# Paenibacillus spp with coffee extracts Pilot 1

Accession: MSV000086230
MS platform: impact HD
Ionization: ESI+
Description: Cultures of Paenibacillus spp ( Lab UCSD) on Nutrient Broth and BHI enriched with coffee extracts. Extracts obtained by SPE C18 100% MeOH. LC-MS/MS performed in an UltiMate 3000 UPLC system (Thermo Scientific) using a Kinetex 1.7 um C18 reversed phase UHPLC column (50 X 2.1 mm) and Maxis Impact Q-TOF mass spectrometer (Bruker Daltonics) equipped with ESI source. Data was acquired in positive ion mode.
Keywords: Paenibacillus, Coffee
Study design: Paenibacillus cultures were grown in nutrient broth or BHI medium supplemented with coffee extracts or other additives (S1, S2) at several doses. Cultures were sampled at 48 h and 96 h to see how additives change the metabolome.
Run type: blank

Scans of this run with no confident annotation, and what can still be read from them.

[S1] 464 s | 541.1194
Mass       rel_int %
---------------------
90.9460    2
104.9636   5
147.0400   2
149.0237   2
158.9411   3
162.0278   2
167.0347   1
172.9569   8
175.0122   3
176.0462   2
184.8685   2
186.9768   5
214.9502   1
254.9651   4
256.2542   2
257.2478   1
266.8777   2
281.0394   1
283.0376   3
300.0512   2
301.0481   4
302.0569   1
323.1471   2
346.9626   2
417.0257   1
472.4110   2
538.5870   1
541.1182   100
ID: Reads as inorganic or metal-containing ion. A better scan would help confirm this.

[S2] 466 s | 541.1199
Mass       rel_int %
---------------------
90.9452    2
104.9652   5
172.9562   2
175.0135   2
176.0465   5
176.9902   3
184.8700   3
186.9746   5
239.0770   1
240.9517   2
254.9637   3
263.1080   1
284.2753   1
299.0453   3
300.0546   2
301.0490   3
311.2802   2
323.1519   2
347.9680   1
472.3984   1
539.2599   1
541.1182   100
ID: Reads as inorganic or metal-containing ion. A better scan would help confirm this.

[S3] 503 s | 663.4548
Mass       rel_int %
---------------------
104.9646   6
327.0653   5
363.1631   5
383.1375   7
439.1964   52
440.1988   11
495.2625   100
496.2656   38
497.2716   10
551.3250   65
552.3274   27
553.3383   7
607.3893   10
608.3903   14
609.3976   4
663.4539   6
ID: Tentative composition C42H64O4P+. This spectrum alone may not be enough to confirm it.

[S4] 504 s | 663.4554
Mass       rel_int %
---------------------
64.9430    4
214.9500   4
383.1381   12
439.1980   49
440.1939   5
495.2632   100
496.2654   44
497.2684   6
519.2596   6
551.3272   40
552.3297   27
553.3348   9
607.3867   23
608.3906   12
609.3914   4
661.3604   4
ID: Tentative composition C42H64O4P+. This spectrum alone may not be enough to confirm it.

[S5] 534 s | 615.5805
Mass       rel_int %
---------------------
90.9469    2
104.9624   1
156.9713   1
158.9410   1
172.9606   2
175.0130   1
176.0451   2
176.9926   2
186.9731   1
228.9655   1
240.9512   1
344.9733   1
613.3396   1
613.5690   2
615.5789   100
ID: Reads as inorganic or metal-containing ion.

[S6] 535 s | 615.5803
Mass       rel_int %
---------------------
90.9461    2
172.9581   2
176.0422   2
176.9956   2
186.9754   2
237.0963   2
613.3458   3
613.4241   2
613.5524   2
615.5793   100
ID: Reads as inorganic or metal-containing ion. A better scan would help confirm this.

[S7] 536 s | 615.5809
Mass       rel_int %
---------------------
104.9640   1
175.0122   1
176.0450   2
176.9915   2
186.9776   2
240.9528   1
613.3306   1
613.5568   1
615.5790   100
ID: Reads as inorganic or metal-containing ion. A better scan would help confirm this.

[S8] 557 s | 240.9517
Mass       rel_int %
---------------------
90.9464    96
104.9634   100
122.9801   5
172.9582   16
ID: Reads as inorganic or metal-containing ion.

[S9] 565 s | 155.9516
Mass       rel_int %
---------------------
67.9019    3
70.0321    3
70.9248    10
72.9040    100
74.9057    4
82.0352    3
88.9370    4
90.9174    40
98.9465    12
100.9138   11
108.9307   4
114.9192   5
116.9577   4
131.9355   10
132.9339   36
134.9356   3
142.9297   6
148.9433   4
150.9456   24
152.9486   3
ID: Reads as inorganic or metal-containing ion.

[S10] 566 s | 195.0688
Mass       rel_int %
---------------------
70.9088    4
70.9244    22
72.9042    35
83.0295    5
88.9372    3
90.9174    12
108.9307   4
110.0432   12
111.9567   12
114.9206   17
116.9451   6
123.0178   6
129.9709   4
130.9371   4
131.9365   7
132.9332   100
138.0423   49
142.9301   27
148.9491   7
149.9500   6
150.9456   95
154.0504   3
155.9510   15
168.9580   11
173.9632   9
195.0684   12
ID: Reads as inorganic or metal-containing ion.

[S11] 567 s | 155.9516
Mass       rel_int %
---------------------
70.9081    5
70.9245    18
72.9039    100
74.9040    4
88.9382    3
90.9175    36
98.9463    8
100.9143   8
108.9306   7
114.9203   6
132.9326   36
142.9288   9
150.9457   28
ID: Reads as inorganic or metal-containing ion.

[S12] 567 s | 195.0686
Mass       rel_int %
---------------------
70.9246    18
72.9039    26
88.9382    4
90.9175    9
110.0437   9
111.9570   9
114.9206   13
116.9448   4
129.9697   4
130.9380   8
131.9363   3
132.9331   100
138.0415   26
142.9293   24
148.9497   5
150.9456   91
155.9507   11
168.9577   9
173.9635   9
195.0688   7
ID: Reads as inorganic or metal-containing ion.

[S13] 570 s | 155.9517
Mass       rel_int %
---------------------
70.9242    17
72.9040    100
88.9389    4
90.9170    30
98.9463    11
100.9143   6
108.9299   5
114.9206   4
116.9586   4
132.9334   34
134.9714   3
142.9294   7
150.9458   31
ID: Reads as inorganic or metal-containing ion.

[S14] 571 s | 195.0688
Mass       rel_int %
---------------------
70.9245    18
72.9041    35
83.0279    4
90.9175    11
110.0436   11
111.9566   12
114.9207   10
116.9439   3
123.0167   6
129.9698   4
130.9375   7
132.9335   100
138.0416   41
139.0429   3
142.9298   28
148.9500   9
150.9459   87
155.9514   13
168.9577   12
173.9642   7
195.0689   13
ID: Reads as inorganic or metal-containing ion.

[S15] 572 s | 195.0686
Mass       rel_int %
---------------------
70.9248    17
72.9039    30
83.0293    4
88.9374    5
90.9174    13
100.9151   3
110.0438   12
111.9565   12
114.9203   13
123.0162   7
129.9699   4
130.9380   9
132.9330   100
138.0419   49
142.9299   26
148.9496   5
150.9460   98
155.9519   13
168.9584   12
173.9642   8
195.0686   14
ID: Reads as inorganic or metal-containing ion.
